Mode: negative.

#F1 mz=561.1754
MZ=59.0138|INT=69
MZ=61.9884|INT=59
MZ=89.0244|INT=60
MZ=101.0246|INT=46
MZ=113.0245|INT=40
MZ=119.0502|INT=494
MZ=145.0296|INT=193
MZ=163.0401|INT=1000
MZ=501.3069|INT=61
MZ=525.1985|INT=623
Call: Losses from the precursor: HCl to 525.1985. Fragments with one fitting formula: 89.0244 C3H5O3-, 59.0138 C2H3O2-. Energy setting: 27.5.

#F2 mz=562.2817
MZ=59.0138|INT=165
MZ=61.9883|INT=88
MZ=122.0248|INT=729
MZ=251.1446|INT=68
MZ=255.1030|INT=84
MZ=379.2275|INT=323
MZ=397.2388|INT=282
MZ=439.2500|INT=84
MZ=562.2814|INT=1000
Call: Tentative formulas, best first: C33H40NO7- (score 0.80, explains 78%). If C33H40NO7-: peaks explained: 439.2500 C27H35O5-, 397.2388 C25H33O4-, 379.2275 C25H31O3-, 255.1030 C16H15O3-, 251.1446 C18H19O-, 122.0248 C6H4NO2-, 59.0138 C2H3O2-. Energy setting: 27.5.

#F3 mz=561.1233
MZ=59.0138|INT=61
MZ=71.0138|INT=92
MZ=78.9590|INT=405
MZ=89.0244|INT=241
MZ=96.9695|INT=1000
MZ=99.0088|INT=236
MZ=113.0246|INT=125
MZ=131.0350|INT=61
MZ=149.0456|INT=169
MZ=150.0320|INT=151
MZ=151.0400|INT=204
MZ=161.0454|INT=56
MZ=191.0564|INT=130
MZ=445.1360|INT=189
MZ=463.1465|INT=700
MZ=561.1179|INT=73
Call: Losses from the precursor: H3PO4 to 463.1465. Fragments with one fitting formula: 113.0246 C5H5O3-, 99.0088 C4H3O3-, 89.0244 C3H5O3-, 71.0138 C3H3O2-, 59.0138 C2H3O2-. Energy setting: 27.5.

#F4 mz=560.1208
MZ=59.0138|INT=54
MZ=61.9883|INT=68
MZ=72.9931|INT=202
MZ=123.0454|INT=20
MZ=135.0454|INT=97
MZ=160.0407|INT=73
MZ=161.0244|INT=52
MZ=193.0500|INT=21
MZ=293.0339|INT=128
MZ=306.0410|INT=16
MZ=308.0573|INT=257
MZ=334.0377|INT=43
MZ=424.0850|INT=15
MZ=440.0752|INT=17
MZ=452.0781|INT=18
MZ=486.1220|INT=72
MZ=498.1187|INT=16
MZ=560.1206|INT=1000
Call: Tentative formulas, best first: C17H26N3O18- (score 0.16, explains 94%). Losses from the precursor: C2H2O3 to 486.1220. Fragments with one fitting formula: 123.0454 C7H7O2-, 72.9931 C2HO3-, 59.0138 C2H3O2-. Energy setting: 27.5.

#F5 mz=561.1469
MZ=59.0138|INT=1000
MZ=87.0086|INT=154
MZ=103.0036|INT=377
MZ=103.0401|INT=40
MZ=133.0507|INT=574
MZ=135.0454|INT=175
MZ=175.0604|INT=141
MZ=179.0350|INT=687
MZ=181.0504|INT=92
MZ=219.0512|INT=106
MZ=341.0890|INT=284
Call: Fragments with one fitting formula: 133.0507 C5H9O4-, 103.0036 C3H3O4-, 87.0086 C3H3O3-, 59.0138 C2H3O2-. Energy setting: 27.5.

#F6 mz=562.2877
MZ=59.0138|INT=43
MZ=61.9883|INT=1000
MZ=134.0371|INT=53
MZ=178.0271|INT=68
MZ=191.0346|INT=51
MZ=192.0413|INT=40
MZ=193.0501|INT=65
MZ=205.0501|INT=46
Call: No annotation. Energy setting: 27.5.

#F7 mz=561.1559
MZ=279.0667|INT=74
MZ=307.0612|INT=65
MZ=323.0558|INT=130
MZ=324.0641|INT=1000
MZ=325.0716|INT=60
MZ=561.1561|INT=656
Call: [M-H]- of C34H26O8; a weak lead is Vialinin A, O=C(Cc1ccccc1)Oc1c(OC(=O)Cc2ccccc2)c(-c2ccc(O)cc2)c(O)c(O)c1-c1ccc(O)cc1 or something close to it. Class: Benzene and substituted derivatives. Confidence 0.52. Energy setting: 27.5.
Structure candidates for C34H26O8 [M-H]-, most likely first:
Vialinin A, O=C(Cc1ccccc1)Oc1c(OC(=O)Cc2ccccc2)c(-c2ccc(O)cc2)c(O)c(O)c1-c1ccc(O)cc1 37%
Ganbajunin E, O=C(Cc1ccccc1)Oc1c(O)c(-c2ccc(O)cc2)c(OC(=O)Cc2ccccc2)c(O)c1-c1ccc(O)cc1 9%
O=C(Cc1ccccc1)Oc1c(O)c(-c2ccc(O)cc2)c(O)c(OC(=O)Cc2ccccc2)c1-c1ccc(O)cc1 7%
something else 47%
Annotated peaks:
279.0667 = C17H11O4-
307.0612 = C18H11O5-
323.0558 = C18H11O6-
324.0641 = C18H12O6-•
325.0716 = C18H13O6-
561.1561 = C34H25O8- (precursor)

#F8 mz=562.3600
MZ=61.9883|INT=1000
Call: Tentative formulas, best first: C28H52NO10- (score 0.82, explains 70%). Energy setting: 27.5.

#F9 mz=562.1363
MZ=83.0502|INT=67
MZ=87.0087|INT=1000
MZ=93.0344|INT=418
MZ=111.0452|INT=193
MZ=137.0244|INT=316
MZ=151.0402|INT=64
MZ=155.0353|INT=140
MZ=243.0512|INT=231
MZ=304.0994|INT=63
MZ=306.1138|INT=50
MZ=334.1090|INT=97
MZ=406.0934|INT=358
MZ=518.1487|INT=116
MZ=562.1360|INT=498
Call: Tentative formulas, best first: C29H24NO11- (score 0.80, explains 93%). The first would be C29H25NO11 as [M-H]-. If C29H24NO11-: fragments: 406.0934 C22H16NO7-, 334.1090 C20H16NO4-, 306.1138 C19H16NO3-, 304.0994 C19H14NO3-, 243.0512 C10H11O7-, 155.0353 C7H7O4-, 151.0402 C8H7O3-, 137.0244 C7H5O3-, 111.0452 C6H7O2-, 93.0344 C6H5O-, 87.0087 C3H3O3-, 83.0502 C5H7O-. Energy setting: 27.5.

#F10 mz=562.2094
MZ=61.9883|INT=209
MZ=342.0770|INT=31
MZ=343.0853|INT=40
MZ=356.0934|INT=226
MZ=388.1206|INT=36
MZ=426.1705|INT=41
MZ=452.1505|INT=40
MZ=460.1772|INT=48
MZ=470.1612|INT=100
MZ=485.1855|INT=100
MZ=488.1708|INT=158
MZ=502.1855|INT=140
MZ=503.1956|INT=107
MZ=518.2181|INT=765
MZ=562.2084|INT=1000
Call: Tentative formulas, best first: C31H32NO9- (score 0.42, explains 94%). Energy setting: 27.5.

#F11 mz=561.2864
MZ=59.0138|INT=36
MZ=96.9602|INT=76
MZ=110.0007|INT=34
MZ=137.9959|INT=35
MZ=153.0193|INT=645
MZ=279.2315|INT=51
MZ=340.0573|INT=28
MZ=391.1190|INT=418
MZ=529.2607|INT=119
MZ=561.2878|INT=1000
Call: Losses from the precursor: CH4O to 529.2607. Fragments with one fitting formula: 59.0138 C2H3O2-. Energy setting: 27.5.

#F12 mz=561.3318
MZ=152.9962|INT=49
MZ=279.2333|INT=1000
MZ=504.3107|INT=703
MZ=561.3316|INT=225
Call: Best ion formula, uncertain: C27H50N2O8P-. Confidence 0.50. Energy setting: 27.5.
Structure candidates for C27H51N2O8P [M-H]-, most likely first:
CCCCCC=CCC=CCCCCCCCC(=O)OCC(COP(=O)(O)OCCN(C)C)OC(=O)NC (in silico) 13%
something else 87%
Annotated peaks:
152.9962 = C3H6O5P-
279.2333 = C18H31O2-
504.3107 = C25H47NO7P- (loss of C2H3NO)
561.3316 = C27H50N2O8P- (precursor)

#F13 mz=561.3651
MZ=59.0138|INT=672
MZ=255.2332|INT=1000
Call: Ion C29H53O10-, likely [M+CH3COO]- of C27H50O8; structure open. Confidence 0.71. Energy setting: 27.5.
Annotated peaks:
59.0138 = C2H3O2-
255.2332 = C16H31O2-

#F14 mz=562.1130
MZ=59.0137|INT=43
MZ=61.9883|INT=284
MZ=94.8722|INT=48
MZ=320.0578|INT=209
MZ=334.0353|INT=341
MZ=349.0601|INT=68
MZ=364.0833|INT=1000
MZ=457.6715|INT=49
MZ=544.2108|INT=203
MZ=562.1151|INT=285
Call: Tentative formulas, best first: C25H25NO12P- (score 0.15, explains 77%). Energy setting: 27.5.

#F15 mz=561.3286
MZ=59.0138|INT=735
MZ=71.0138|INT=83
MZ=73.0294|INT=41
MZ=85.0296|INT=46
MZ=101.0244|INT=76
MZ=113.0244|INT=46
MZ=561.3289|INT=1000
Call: Best ion formula, uncertain: C28H49O11-. Confidence 0.65. Energy setting: 27.5.
Annotated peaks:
59.0138 = C2H3O2-
71.0138 = C3H3O2-
73.0294 = C3H5O2-
85.0296 = C4H5O2-
101.0244 = C4H5O3-
113.0244 = C5H5O3-
561.3289 = C28H49O11- (precursor)

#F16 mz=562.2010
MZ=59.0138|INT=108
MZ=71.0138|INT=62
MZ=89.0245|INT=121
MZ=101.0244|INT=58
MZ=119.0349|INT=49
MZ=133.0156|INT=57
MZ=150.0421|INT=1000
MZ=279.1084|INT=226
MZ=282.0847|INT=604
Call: Fragments with one fitting formula: 101.0244 C4H5O3-, 89.0245 C3H5O3-, 71.0138 C3H3O2-, 59.0138 C2H3O2-. Energy setting: 27.5.

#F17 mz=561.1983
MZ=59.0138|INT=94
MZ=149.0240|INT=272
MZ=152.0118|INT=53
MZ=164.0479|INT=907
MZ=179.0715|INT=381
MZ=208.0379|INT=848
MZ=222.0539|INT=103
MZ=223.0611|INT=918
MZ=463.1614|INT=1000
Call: Ion C28H33O12-, likely [M-H]- of C28H34O12; structure open. Confidence 0.82. Energy setting: 27.5.
Structure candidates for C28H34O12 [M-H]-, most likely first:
COc1cc(C=CC(=O)O)cc(OC)c1OCCOCCOCCOc1c(OC)cc(C=CC(=O)O)cc1OC 36%
COc1cc(C=CC(=O)O)cc(CO)c1OCCOCCOCCOc1c(OC)cc(C=CC(=O)O)cc1OC 3%
something else 61%
Annotated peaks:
59.0138 = C2H3O2-
149.0240 = C8H5O3-
164.0479 = C9H8O3-•
179.0715 = C10H11O3-
208.0379 = C10H8O5-•
222.0539 = C11H10O5-•
223.0611 = C11H11O5-
463.1614 = C23H27O10- (loss of C5H6O2)

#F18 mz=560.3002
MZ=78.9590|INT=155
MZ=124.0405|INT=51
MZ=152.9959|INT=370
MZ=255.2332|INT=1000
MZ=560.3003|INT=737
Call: Best ion formula, uncertain: C27H47NO9P-. Confidence 0.52. Energy setting: 27.5.
Structure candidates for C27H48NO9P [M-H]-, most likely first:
CCCCCC=CCC=CCCCCCCCC(=O)NCCOP(=O)(O)OCC(COC(C)=O)OC(C)=O 34%
something else 66%
Annotated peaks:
78.9590 = O3P-
124.0405 = C6H6NO2-
152.9959 = C3H6O5P-
255.2332 = C16H31O2-
560.3003 = C27H47NO9P- (precursor)

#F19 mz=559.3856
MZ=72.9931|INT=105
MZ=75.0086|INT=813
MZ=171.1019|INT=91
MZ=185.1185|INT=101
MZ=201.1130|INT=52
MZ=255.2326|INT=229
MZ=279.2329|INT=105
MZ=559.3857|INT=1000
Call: Tentative formulas, best first: C31H51N4O5- (score 0.10, explains 81%). Fragments with one fitting formula: 75.0086 C2H3O3-, 72.9931 C2HO3-. Energy setting: 27.5.

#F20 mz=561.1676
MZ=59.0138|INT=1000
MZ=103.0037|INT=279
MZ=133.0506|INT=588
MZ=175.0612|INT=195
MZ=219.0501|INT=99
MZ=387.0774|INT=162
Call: Fragments with one fitting formula: 103.0037 C3H3O4-, 59.0138 C2H3O2-. Energy setting: 27.5.

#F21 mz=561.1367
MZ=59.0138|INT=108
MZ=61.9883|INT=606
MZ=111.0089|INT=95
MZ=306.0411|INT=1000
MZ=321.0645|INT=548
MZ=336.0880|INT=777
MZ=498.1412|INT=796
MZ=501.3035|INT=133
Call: Tentative formulas, best first: C25H25N2O13- (score 0.65, explains 86%). If C25H25N2O13-: fragment formulas: 336.0880 C19H14NO5-, 111.0089 C5H3O3-, 59.0138 C2H3O2-. Energy setting: 27.5.

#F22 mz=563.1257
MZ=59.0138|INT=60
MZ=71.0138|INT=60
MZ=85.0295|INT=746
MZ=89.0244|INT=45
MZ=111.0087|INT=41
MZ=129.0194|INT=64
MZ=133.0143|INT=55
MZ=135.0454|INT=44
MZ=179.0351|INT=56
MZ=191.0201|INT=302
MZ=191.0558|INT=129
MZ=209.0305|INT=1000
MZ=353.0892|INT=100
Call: Best ion formula, uncertain: C22H27O17-. Confidence 0.64. Energy setting: 27.5.
Annotated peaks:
59.0138 = C2H3O2-
71.0138 = C3H3O2-
85.0295 = C4H5O2-
89.0244 = C3H5O3-
111.0087 = C5H3O3-
129.0194 = C5H5O4-
133.0143 = C4H5O5-
135.0454 = C8H7O2-
179.0351 = C9H7O4-
191.0201 = C6H7O7-
191.0558 = C7H11O6-
209.0305 = C6H9O8-
353.0892 = C16H17O9-

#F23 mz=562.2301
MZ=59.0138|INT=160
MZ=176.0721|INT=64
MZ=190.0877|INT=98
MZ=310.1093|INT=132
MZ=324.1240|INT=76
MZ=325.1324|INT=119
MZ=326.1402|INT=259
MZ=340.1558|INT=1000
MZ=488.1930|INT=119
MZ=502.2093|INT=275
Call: Best ion formula, uncertain: C28H36NO11-. Confidence 0.78. Energy setting: 27.5.
Annotated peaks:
59.0138 = C2H3O2-
176.0721 = C10H10NO2-
190.0877 = C11H12NO2-
310.1093 = C18H16NO4-
324.1240 = C19H18NO4-
325.1324 = C19H19NO4-•
326.1402 = C19H20NO4-
340.1558 = C20H22NO4-
488.1930 = C25H30NO9- (loss of C3H6O2)
502.2093 = C26H32NO9- (loss of C2H4O2)

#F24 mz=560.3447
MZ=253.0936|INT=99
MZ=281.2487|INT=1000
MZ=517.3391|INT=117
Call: Tentative formulas, best first: C28H50NO10- (score 0.90, explains 90%). If C28H50NO10-: fragment formulas: 517.3391 C27H49O9-, 281.2487 C18H33O2-, 253.0936 C9H17O8-. Losses from the precursor: HNCO to 517.3391. Energy setting: 27.5.

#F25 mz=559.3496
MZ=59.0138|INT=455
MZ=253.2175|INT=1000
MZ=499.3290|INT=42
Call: Best ion formula, uncertain: C29H51O10-. Confidence 0.84. Energy setting: 27.5.
Annotated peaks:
59.0138 = C2H3O2-
253.2175 = C16H29O2-
499.3290 = C27H47O8- (loss of C2H4O2)

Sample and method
Study organism: Coptis chinensis
Mass spectrometer: Q Exactive
Study: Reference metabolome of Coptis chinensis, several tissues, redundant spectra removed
